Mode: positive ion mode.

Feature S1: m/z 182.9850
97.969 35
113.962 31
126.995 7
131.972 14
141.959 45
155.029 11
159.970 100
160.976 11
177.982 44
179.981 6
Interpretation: Likely inorganic or metal-containing ion. Confidence 0.80. Elutes at 24 s.

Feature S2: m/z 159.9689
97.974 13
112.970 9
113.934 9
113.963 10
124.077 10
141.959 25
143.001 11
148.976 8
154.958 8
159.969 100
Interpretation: Best ion formula, uncertain: C4H2NO4S+. This scan alone may not settle the call. Elutes at 52 s.

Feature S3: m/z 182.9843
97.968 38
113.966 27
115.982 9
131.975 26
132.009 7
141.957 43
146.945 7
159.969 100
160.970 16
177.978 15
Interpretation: Likely inorganic or metal-containing ion. Confidence 0.80. Elutes at 57 s.

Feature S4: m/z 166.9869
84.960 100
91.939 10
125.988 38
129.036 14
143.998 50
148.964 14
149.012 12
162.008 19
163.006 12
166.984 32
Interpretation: Probably not a sample metabolite as such: iron adduct ion, FeC3H8N2ONa+. Confidence 0.73. Elutes at 70 s.

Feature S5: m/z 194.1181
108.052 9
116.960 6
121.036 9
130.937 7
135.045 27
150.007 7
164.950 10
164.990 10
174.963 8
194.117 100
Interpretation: Ion formula C11H16NO2+; adduct and structure open. This scan alone may not settle the call. Elutes at 85 s.

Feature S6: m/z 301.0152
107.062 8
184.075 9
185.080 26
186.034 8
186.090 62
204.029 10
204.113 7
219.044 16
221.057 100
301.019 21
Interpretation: Precursor loses SO3 to 221.057. Formula candidates: C10H10ClN4O3S+ (60% of fragment height). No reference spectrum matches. Elutes at 89 s.

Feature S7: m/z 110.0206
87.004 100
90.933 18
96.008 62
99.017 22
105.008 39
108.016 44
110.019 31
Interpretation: Probably not a sample metabolite as such: magnesium adduct ion, MgC2H4N3O+. This scan alone may not settle the call. Confidence 0.90. Elutes at 100 s.

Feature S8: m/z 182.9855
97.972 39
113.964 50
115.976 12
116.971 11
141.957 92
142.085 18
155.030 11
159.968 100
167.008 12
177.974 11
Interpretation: Likely inorganic or metal-containing ion. Confidence 0.80. Elutes at 102 s.

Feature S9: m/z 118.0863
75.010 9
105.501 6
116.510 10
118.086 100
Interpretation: Best ion formula, uncertain: C5H12NO2+. This scan alone may not settle the call. Elutes at 118 s.

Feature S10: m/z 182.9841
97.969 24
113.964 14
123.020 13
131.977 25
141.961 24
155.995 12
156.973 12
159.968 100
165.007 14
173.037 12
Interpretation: Likely inorganic or metal-containing ion. This scan alone may not settle the call. Confidence 0.73. Elutes at 133 s.

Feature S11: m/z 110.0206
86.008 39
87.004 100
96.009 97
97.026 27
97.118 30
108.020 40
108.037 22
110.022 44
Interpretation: Probably not a sample metabolite as such: magnesium adduct ion, MgC2H4N3O+. This scan alone may not settle the call. Confidence 0.90. Elutes at 134 s.

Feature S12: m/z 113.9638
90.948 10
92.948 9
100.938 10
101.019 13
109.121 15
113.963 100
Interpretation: Probably not a sample metabolite as such: iron adduct ion, FeC2H4NO+. This scan alone may not settle the call. Confidence 0.83. Elutes at 143 s.

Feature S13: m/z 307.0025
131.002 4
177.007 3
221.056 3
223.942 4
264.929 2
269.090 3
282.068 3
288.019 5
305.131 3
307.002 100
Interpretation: Ion formula C10H9ClN4NaO2S+; adduct and structure open. Another ion of the same compound would help confirm this. Elutes at 147 s.

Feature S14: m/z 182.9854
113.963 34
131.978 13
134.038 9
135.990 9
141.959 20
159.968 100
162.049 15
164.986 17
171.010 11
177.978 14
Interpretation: Likely inorganic or metal-containing ion. This scan alone may not settle the call. Confidence 0.78. Elutes at 164 s.

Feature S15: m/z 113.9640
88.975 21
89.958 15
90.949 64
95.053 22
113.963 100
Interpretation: Probably not a sample metabolite as such: iron adduct ion, FeC2H4NO+. This scan alone may not settle the call. Confidence 0.92. Elutes at 172 s.

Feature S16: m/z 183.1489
85.066 12
137.055 13
142.837 12
156.139 100 C9H18NO+
157.139 12
159.966 15
160.969 14
166.015 9
177.978 11
183.148 100 precursor
Interpretation: Likely formula C10H18N2O ([M+H]+, ion C10H19N2O+). This scan alone may not settle the call. Confidence 0.86. Elutes at 180 s.

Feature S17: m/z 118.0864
100.074 13 C5H10NO+
114.949 7
118.085 100 precursor
Interpretation: Best ion formula, uncertain: C5H12NO2+. This scan alone may not settle the call. Confidence 0.87. Elutes at 187 s.

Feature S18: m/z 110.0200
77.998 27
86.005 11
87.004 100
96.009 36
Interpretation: Probably not a sample metabolite as such: magnesium adduct ion, MgC2H7O2Na+. This scan alone may not settle the call. Confidence 0.78. Elutes at 189 s.

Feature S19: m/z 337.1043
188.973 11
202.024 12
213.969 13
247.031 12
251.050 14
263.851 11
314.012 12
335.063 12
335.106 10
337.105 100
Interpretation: Ion formula C18H18NaO5+; adduct and structure open. Another ion of the same compound would help confirm this. Elutes at 193 s.

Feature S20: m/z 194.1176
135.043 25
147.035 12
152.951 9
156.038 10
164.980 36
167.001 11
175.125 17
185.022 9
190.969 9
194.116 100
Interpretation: Best ion formula, uncertain: C11H16NO2+. Elutes at 196 s.

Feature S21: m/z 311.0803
92.049 6 C6H6N+ from *c1ccc(N)cc1
108.044 6 C6H6NO+
141.055 2 C7H9O3+
154.062 5
156.011 26 C6H6NO2S+ from *S(=O)(=O)c1ccc(N)cc1
156.077 48
173.059 6
218.024 4
245.105 6
311.079 100 precursor
Interpretation: [M+H]+ of C12H14N4O4S, probably Sulfadimethoxine, COc1cc(NS(=O)(=O)c2ccc(N)cc2)nc(OC)n1. Confidence 0.77. Elutes at 197 s.
Chance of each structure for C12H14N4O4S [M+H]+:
- Sulfadimethoxine, COc1cc(NS(=O)(=O)c2ccc(N)cc2)nc(OC)n1, p=77%
- sulphamoprine, COc1cc(OC)nc(NS(=O)(=O)c2ccc(N)cc2)n1, p=9%
- Sulfadoxine, COc1ncnc(NS(=O)(=O)c2ccc(N)cc2)c1OC, p=5%
- none of these, p=9%

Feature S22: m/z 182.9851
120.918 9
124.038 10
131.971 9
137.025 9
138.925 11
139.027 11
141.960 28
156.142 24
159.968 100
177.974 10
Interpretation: Likely inorganic or metal-containing ion. This scan alone may not settle the call. Confidence 0.78. Elutes at 211 s.

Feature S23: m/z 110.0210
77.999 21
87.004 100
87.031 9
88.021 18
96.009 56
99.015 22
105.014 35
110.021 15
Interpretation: Probably not a sample metabolite as such: magnesium adduct ion, MgC2H4N3O+. This scan alone may not settle the call. Confidence 0.90. Elutes at 249 s.

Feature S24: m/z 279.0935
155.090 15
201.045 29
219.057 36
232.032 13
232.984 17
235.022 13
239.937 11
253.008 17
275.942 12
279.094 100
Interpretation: Best ion formula, uncertain: C18H16OP+. This scan alone may not settle the call. Much of the strong signal is not assigned to this ion. Elutes at 297 s.

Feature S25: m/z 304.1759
85.051 4
113.059 100 C6H9O2+
114.063 12
171.026 6
215.980 6
246.040 7
257.055 5
266.038 5
273.986 8
287.154 11
Interpretation: Best ion formula, uncertain: C14H26NO6+. This scan alone may not settle the call. Confidence 0.70. Elutes at 303 s.
Chance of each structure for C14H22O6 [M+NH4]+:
- C=C(C)C(=O)OCCOCCOCCOC(=O)C(=C)C, p=25%
- none of these, p=75%

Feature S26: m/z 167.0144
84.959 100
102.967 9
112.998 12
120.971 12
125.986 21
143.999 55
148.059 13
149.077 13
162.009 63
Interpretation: Probably not a sample metabolite as such: manganese adduct ion, MnC6H10NO+. Confidence 0.63. Elutes at 315 s.

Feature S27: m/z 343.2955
140.064 4
183.176 12
198.003 5
240.231 100 C15H30NO+
241.237 19
258.035 5
286.022 5
286.983 4
304.927 4
343.298 15 precursor
Interpretation: Best ion formula, uncertain: C19H39N2O3+. This scan alone may not settle the call. Confidence 0.88. Elutes at 316 s.

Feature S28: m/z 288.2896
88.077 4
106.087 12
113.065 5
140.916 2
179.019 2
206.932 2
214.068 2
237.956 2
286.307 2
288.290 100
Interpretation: Ion formula C17H38NO2+; adduct and structure open. Elutes at 324 s.

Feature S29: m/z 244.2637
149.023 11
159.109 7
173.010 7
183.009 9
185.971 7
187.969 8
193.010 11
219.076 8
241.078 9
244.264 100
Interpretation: Best ion formula, uncertain: C15H34NO+. This scan alone may not settle the call. Elutes at 332 s.

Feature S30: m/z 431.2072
111.048 6
133.064 100 C9H9O+
147.063 9
224.977 5
237.943 5
297.132 31 C15H21O6+
298.142 5
322.257 5
413.913 5
429.286 23
Interpretation: Best ion formula, uncertain: C24H31O7+. This scan alone may not settle the call. Confidence 0.79. Elutes at 342 s.

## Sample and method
MS platform: maXis
Study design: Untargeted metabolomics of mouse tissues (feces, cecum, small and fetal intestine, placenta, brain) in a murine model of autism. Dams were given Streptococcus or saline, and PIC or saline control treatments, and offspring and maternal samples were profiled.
This injection: run type: blank
Data set: CalTech murine model autism study
